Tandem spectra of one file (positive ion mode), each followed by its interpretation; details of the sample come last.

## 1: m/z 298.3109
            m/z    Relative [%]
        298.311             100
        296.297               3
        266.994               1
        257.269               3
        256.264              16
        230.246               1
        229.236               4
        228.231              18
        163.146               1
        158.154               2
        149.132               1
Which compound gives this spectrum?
Composition C19H40NO+; not identified further. This scan alone may not settle the call. RT = 289 s

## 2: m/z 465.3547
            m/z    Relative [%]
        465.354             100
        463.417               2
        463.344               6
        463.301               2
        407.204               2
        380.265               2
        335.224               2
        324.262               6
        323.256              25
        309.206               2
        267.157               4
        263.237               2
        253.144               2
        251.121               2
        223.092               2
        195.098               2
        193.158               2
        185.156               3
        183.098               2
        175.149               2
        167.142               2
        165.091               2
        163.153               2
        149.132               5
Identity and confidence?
Ion formula probably C26H50NaO5+. Another ion of the same compound would help confirm this. (p = 0.70). RT = 289 s.
Peak assignments: m/z 149.132 C11H17+; m/z 165.091 C10H13O2+; m/z 167.142 C11H19O+; m/z 175.149 C13H19+; m/z 183.098 C8H16NaO3+; m/z 193.158 C13H21O+; m/z 195.098 C9H16NaO3+; m/z 263.237 C18H31O+; m/z 267.157 C13H24NaO4+; m/z 323.256 C18H36NaO3+; m/z 465.354 C26H50NaO5+ (precursor)

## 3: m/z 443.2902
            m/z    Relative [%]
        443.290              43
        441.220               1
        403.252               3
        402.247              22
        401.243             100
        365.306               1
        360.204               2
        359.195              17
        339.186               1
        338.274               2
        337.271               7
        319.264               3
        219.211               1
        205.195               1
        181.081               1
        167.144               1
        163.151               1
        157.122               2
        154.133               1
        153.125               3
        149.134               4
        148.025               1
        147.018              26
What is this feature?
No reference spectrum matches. Ranked ion formulas (unconfirmed): C22H45NaO5P+ 0.17. Losses from the precursor: C3H6 to 401.243. RT = 291 s

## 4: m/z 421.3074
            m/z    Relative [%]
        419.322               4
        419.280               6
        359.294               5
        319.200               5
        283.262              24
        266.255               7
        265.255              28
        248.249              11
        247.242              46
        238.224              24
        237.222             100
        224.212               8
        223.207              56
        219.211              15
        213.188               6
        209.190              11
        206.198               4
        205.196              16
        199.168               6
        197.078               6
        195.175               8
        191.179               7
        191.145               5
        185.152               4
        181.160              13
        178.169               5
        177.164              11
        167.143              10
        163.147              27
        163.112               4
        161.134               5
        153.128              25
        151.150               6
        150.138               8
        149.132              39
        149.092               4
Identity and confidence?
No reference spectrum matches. No confident formula. Fragments with one fitting formula: 167.143 C11H19O+, 153.128 C10H17O+, 149.132 C11H17+. RT = 292 s

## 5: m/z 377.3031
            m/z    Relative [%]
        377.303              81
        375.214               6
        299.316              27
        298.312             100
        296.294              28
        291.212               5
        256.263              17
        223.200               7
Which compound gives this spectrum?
Composition C22H42NaO3+; not identified further. Another ion of the same compound would help confirm this. Some main peaks are unassigned, so the spectrum may be mixed. RT = 295 s

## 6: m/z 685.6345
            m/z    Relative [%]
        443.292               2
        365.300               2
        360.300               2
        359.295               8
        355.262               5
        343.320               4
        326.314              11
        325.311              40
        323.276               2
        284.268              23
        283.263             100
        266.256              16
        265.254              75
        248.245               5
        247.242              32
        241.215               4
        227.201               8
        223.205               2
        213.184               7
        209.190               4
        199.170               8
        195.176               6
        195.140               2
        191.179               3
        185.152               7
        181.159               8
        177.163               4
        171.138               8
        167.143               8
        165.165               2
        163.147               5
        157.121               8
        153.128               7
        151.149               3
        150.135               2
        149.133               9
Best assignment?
Composition C42H85O6+; not identified further. RT = 295 s

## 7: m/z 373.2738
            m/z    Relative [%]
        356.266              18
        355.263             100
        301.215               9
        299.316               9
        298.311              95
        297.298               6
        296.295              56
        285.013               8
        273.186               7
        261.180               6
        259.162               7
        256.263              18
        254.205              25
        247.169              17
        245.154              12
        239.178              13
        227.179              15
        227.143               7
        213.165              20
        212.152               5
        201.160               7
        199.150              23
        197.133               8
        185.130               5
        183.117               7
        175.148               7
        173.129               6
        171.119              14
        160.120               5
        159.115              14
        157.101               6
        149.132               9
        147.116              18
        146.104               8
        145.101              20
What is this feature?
Composition C24H37O3+; not identified further. RT = 296 s

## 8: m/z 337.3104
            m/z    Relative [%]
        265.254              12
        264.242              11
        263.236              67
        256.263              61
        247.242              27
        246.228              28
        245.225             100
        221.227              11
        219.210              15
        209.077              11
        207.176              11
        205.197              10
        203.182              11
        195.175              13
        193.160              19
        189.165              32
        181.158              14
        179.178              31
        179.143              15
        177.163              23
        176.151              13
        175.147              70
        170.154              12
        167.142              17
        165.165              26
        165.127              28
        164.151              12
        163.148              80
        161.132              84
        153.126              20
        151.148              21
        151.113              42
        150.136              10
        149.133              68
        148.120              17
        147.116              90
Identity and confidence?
Likely formula C22H40O2 ([M+H]+, ion C22H41O2+). Likely class: Fatty Acyls. (p = 0.95). RT = 297 s.
Peak assignments: m/z 147.116 C11H15+; m/z 149.133 C11H17+; m/z 151.148 C11H19+; m/z 153.126 C10H17O+; m/z 161.132 C12H17+; m/z 163.148 C12H19+; m/z 165.127 C11H17O+; m/z 167.142 C11H19O+; m/z 175.147 C13H19+; m/z 177.163 C13H21+; m/z 179.143 C12H19O+; m/z 179.178 C13H23+; m/z 181.158 C12H21O+; m/z 195.175 C13H23O+; m/z 219.210 C16H27+; m/z 221.227 C16H29+; m/z 247.242 C18H31+; m/z 263.236 C18H31O+

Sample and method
Acquired on: maXis
Study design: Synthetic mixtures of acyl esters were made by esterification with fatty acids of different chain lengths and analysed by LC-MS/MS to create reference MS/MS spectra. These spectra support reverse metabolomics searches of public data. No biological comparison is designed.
This injection: method: LC-MS/MS, maXis Q-ToF, positive mode; run type: standard; material: synthetic acyl ester mixture with fatty acid C16:0
Study: Synthetic mixtures of acyl esters
Keywords: acyl esters, lipid
Repository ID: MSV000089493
